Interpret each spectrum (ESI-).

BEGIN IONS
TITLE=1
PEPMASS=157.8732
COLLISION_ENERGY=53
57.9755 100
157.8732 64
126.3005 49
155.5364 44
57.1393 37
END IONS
Reads as inorganic or metal-containing ion. A better scan would help confirm this. (p = 0.78). It comes off at 1676 s.

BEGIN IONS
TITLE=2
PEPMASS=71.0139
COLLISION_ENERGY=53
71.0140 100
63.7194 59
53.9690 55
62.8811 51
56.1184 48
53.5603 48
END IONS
Ion formula probably C3H3O2-. This ion alone may not settle the call. Some main peaks are unassigned, so the spectrum may be mixed. It comes off at 1666 s.

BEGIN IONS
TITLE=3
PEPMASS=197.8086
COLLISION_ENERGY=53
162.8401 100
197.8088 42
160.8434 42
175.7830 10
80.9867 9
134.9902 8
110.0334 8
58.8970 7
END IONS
Reads as inorganic or metal-containing ion. (p = 0.65). It comes off at 1685 s.

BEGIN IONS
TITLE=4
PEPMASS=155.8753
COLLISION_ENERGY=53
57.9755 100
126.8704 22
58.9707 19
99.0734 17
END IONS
Reads as inorganic or metal-containing ion. (p = 0.65). It comes off at 1656 s.

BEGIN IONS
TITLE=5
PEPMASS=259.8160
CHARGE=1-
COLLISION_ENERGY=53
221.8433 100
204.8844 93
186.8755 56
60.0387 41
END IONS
Reads as inorganic or metal-containing ion. A better scan would help confirm this. (p = 0.78). It comes off at 1653 s.

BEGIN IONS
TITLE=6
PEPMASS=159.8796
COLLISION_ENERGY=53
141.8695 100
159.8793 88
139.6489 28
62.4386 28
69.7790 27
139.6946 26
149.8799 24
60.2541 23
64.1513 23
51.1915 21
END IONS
Reads as inorganic or metal-containing ion. A better scan would help confirm this. (p = 0.78). It comes off at 1662 s.

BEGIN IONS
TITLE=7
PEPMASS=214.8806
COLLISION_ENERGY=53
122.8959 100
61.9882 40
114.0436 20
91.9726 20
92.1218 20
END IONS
Reads as inorganic or metal-containing ion. A better scan would help confirm this. (p = 0.73). It comes off at 1653 s.

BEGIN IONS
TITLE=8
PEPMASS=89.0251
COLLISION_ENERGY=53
89.0251 100 C3H5O3- precursor
71.0139 3 C3H3O2- (loss of H2O)
87.0093 2
72.9933 1 C2HO3- (loss of CH4)
END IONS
C3H5O3-; most likely C3H6O3 as [M-H]-. No structure assigned. (p = 0.84). It comes off at 1645 s.
Candidates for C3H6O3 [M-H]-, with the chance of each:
Lactic acid, CC(O)C(=O)O (17%)
1,1-dihydroxypropan-2-one, CC(=O)C(O)O (8%)
Dihydroxyacetone, O=C(CO)CO (6%)
prop-2-ene-1,1,2-triol, C=C(O)C(O)O (5%)
3,3-dihydroxypropanal, O=CCC(O)O (4%)
something else (60%)

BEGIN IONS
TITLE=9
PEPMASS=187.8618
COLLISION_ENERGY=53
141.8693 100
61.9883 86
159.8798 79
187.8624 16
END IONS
Reads as inorganic or metal-containing ion. (p = 0.80). It comes off at 1659 s.

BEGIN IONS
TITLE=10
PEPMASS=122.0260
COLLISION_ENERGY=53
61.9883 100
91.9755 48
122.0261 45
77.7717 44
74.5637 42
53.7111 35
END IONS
Reads as inorganic or metal-containing ion. A better scan would help confirm this. (p = 0.78) The spectrum may be mixed. It comes off at 1663 s.

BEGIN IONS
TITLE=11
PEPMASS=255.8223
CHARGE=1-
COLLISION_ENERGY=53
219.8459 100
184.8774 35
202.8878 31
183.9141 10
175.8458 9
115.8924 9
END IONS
Reads as inorganic or metal-containing ion. (p = 0.80). It comes off at 1653 s.

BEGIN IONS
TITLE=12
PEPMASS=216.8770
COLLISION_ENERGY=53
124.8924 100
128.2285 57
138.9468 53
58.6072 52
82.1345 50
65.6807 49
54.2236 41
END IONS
Reads as inorganic or metal-containing ion. A better scan would help confirm this. (p = 0.78). It comes off at 1660 s.

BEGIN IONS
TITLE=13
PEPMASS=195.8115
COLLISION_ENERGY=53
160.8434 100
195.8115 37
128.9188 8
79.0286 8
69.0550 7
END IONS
Reads as inorganic or metal-containing ion. (p = 0.65). It comes off at 1672 s.

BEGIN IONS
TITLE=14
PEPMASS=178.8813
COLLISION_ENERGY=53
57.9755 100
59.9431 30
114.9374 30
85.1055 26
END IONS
Reads as inorganic or metal-containing ion. (p = 0.65) The spectrum may be mixed. It comes off at 1653 s.

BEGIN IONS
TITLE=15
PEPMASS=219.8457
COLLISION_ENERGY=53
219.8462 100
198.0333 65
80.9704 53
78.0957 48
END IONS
Reads as inorganic or metal-containing ion. A better scan would help confirm this. (p = 0.75). It comes off at 1659 s.

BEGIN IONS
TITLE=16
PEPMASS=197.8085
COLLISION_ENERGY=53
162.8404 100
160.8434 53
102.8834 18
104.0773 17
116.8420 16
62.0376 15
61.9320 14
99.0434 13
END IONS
Reads as inorganic or metal-containing ion. (p = 0.65). It comes off at 1662 s.

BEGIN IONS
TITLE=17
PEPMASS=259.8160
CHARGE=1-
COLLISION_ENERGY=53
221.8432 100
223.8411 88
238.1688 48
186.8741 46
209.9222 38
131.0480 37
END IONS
Reads as inorganic or metal-containing ion. (p = 0.80). It comes off at 1676 s.

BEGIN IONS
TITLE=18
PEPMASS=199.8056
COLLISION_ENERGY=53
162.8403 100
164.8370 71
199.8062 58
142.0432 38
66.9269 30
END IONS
Reads as inorganic or metal-containing ion. (p = 0.65). It comes off at 1663 s.

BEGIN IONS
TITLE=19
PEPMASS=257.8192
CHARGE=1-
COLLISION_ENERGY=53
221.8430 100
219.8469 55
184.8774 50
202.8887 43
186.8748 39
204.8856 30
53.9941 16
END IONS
Reads as inorganic or metal-containing ion. (p = 0.80). It comes off at 1649 s.

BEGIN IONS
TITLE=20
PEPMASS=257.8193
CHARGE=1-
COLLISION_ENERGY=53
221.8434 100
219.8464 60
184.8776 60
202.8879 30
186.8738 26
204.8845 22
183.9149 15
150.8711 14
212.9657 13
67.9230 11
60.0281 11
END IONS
Reads as inorganic or metal-containing ion. (p = 0.80). It comes off at 1672 s.

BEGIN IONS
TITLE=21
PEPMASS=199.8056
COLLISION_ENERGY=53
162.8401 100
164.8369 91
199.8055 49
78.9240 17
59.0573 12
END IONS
Reads as inorganic or metal-containing ion. (p = 0.65). It comes off at 1685 s.

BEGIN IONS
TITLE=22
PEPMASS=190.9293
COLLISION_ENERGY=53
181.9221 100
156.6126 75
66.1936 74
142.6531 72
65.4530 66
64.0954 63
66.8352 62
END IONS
Reads as inorganic or metal-containing ion. A better scan would help confirm this. (p = 0.78). It comes off at 1646 s.

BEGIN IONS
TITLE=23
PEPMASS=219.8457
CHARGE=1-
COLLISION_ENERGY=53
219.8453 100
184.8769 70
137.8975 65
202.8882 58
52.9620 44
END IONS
Reads as inorganic or metal-containing ion. (p = 0.65). It comes off at 1682 s.

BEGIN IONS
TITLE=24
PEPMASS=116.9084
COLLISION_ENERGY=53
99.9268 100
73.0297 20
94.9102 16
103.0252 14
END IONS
Reads as inorganic or metal-containing ion. (p = 0.65) The spectrum may be mixed. It comes off at 1673 s.

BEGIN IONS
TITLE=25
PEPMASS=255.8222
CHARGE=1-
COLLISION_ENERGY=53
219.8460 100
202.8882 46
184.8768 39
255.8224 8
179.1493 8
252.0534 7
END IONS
Reads as inorganic or metal-containing ion. (p = 0.65). It comes off at 1676 s.

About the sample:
Organism or sample type: Rattus norvegicus
MS platform: Thermo Q Exactive Orbitrap
Sample metadata: material: serum; health: control (group housed); time: 3 weeks treatment; treatment: vehicle (saline); group: Control; chromatography: HILIC; SeQuant ZIC-HILIC (150 x 2.1mm,5um)
Data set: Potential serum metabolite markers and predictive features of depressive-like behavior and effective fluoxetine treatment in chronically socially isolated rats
